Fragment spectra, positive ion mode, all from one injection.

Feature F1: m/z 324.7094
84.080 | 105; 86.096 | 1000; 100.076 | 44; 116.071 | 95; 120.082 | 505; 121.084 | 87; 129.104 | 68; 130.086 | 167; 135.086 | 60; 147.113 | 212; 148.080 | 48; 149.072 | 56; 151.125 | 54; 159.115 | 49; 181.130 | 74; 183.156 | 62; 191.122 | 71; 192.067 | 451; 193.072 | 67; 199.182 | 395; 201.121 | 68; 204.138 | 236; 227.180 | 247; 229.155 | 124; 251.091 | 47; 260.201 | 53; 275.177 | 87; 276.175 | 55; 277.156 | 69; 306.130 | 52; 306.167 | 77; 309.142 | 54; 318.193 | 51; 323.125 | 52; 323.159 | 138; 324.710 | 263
Fragments with one fitting formula: 116.071 C5H10NO2+, 86.096 C5H12N+, 84.080 C5H10N+. Possible markers: 86.096 (leucine or isoleucine immonium). Observed at 2.7 min.

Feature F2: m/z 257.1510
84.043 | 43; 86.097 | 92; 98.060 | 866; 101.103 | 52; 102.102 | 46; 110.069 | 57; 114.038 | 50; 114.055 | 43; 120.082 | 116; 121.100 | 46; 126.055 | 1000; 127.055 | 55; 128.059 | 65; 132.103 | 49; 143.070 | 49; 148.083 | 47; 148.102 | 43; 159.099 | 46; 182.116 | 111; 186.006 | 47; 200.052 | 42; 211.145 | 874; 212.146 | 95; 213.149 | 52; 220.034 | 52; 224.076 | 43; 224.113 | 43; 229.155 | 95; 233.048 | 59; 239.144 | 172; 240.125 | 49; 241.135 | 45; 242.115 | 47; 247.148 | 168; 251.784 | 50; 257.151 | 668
Ion C12H21N2O4+, likely [M+H]+ of C12H20N2O4; structure open. Confidence 0.83. Observed at 2.6 min.
Annotated peaks: 84.043 C4H6NO+ | 86.097 C5H12N+ | 98.060 C5H8NO+ | 114.055 C5H8NO2+ | 120.082 C8H10N+ | 121.100 C9H13+ | 126.055 C6H8NO2+ | 127.055 C10H7+ | 132.103 C6H14NO2+ | 143.070 C7H11O3+ | 211.145 C11H19N2O2+ | 229.155 C11H21N2O3+ | 240.125 C12H18NO4+ | 257.151 C12H21N2O4+ precursor
Structure candidates for C12H20N2O4 [M+H]+, most likely first: CCC(C)C(NC(=O)C1CCCN1C=O)C(=O)O (in silico), p=0.09 | CCC(C)C(NC(=O)CN1CCCC1=O)C(=O)O, p=0.07 | CCC(C)C(NC(=O)C1CCC(=O)N1C)C(=O)O, p=0.05 | CC(C)CC(NC(=O)C1CCCN1C=O)C(=O)O (in silico), p=0.03 | not listed, p=0.76

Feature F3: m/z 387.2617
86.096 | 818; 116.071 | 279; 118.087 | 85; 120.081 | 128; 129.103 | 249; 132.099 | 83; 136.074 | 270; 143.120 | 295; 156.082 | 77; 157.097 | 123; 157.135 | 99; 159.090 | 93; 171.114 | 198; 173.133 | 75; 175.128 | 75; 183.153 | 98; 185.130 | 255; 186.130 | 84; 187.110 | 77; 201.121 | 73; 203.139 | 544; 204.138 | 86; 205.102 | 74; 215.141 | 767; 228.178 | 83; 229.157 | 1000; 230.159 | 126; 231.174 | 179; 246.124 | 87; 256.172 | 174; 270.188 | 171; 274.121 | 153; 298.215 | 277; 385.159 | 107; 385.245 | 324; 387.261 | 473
Best ion formula, uncertain: C18H35N4O5+. Another ion of the same compound would help confirm this. Confidence 0.79. Observed at 2.6 min.
Annotated peaks: 86.096 C5H12N+ | 116.071 C5H10NO2+ | 118.087 C5H12NO2+ | 120.081 C8H10N+ | 129.103 C6H13N2O+ | 143.120 C7H15N2O+ | 156.082 C11H10N+ | 157.097 C7H13N2O2+ | 157.135 C8H17N2O+ | 171.114 C8H15N2O2+ | 173.133 C13H17+ | 185.130 C9H17N2O2+ | 186.130 C13H16N+ | 187.110 C8H15N2O3+ | 203.139 C9H19N2O3+ | 204.138 C13H18NO+ | 205.102 C16H13+ | 215.141 C10H19N2O3+ | 229.157 C11H21N2O3+ | 256.172 C17H22NO+ | 298.215 C15H28N3O3+ | 387.261 C18H35N4O5+ precursor

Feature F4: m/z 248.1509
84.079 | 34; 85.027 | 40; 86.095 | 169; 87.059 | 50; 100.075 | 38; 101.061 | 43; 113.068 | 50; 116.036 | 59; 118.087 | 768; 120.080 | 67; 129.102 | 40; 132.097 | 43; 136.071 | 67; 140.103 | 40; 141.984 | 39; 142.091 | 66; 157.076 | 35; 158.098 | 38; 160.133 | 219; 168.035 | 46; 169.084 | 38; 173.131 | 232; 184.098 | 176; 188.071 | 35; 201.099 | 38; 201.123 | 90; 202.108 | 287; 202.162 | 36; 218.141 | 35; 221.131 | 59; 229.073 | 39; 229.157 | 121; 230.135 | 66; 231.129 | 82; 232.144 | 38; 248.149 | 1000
Best ion formula, uncertain: C11H22NO5+. A better scan would help confirm this. Confidence 0.67. Observed at 2.7 min.
Annotated peaks: 86.095 C5H12N+ | 100.075 C5H10NO+ | 101.061 C5H9O2+ | 116.036 C4H6NO3+ | 118.087 C5H12NO2+ | 120.080 C8H10N+ | 158.098 C11H12N+ | 160.133 C8H18NO2+ | 184.098 C9H14NO3+ | 202.108 C9H16NO4+ | 218.141 C10H20NO4+ | 248.149 C11H22NO5+ precursor

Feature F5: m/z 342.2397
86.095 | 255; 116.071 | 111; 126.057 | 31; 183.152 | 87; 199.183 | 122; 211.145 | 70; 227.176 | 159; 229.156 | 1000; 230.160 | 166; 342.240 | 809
Tentatively diprotin A, CCC(C)C(N)C(=O)N1CCCC1C(=O)NC(C(=O)O)C(C)CC or a related isomer (C17H31N3O4, [M+H]+). A better scan would help confirm this. Confidence 0.54. Observed at 2.7 min.
Annotated peaks: 86.095 C5H12N+ | 116.071 C5H10NO2+ | 183.152 C10H19N2O+ | 199.183 C11H23N2O+ | 211.145 C11H19N2O2+ | 227.176 C12H23N2O2+ | 229.156 C11H21N2O3+ | 342.240 C17H32N3O4+ precursor
Structure candidates for C17H31N3O4 [M+H]+, most likely first: diprotin A, CCC(C)C(N)C(=O)N1CCCC1C(=O)NC(C(=O)O)C(C)CC, p=0.19 | Ile-Ile-Pro, CCC(C)C(N)C(=O)NC(C(=O)N1CCCC1C(=O)O)C(C)CC, p=0.04 | Leu-Ile-Pro, CCC(C)C(NC(=O)C(N)CC(C)C)C(=O)N1CCCC1C(=O)O, p=0.04 | Ile-Leu-Pro, CCC(C)C(N)C(=O)NC(CC(C)C)C(=O)N1CCCC1C(=O)O, p=0.04 | Leu-Leu-Pro, CC(C)CC(N)C(=O)NC(CC(C)C)C(=O)N1CCCC1C(=O)O, p=0.03 | not listed, p=0.66

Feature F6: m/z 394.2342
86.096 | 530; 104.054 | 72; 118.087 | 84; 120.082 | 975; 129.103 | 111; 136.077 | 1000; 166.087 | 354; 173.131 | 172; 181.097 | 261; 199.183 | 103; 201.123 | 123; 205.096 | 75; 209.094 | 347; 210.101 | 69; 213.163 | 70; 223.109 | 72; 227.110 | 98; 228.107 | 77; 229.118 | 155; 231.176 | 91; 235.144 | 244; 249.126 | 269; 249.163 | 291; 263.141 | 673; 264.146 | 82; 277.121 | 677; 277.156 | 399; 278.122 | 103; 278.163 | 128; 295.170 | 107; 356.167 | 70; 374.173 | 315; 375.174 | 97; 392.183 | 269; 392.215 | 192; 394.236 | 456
Tentatively Tyr-Val-Ile, CCC(C)C(NC(=O)C(NC(=O)C(N)Cc1ccc(O)cc1)C(C)C)C(=O)O or a related isomer (C20H31N3O5, [M+H]+). Confidence 0.50. Observed at 2.7 min.
Annotated peaks: 86.096 C5H12N+ | 118.087 C5H12NO2+ | 120.082 C8H10N+ | 129.103 C6H13N2O+ | 136.077 C8H10NO+ | 166.087 C9H12NO2+ | 181.097 C9H13N2O2+ | 199.183 C11H23N2O+ | 201.123 C9H17N2O3+ | 205.096 C11H13N2O2+ | 209.094 C10H13N2O3+ | 223.109 C11H15N2O3+ | 229.118 C10H17N2O4+ | 231.176 C16H23O+ | 235.144 C13H19N2O2+ | 263.141 C14H19N2O3+ | 277.121 C14H17N2O4+ | 277.156 C15H21N2O3+ | 394.236 C20H32N3O5+ precursor

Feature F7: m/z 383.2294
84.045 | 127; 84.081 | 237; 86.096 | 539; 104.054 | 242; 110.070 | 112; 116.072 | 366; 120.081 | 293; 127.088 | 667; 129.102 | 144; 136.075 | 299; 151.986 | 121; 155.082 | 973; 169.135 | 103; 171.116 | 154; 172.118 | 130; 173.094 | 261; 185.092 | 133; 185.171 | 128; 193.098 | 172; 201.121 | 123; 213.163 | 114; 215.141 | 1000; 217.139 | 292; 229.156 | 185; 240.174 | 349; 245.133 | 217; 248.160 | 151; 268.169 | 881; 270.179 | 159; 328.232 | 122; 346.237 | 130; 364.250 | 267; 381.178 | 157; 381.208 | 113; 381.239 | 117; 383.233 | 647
Ion C18H31N4O5+, likely [M+H]+ of C18H30N4O5; structure open. Confidence 0.80. Observed at 2.7 min.
Annotated peaks: 84.045 C4H6NO+ | 84.081 C5H10N+ | 86.096 C5H12N+ | 116.072 C5H10NO2+ | 120.081 C8H10N+ | 127.088 C6H11N2O+ | 129.102 C6H13N2O+ | 155.082 C7H11N2O2+ | 169.135 C9H17N2O+ | 171.116 C13H15+ | 173.094 C7H13N2O3+ | 185.092 C8H13N2O3+ | 193.098 C10H13N2O2+ | 215.141 C10H19N2O3+ | 229.156 C11H21N2O3+ | 248.160 C10H22N3O4+ | 268.169 C13H22N3O3+ | 383.233 C18H31N4O5+ precursor

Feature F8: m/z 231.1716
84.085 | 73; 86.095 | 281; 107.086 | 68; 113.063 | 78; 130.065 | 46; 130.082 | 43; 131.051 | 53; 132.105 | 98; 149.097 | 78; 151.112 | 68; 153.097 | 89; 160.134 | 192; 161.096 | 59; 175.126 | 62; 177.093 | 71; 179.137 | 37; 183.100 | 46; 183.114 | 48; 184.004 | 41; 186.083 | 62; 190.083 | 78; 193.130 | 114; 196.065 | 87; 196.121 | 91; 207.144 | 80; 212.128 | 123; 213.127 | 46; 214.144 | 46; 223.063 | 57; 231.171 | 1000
Ion formula C11H23N2O3+; adduct and structure open. A better scan would help confirm this. Observed at 2.7 min.

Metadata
Source: Mus musculus
Mass spectrometer: maXis
Preparation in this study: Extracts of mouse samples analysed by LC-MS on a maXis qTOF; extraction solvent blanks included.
Sample: model: MUP-uPA; genotype: Rag1 knockout
Study: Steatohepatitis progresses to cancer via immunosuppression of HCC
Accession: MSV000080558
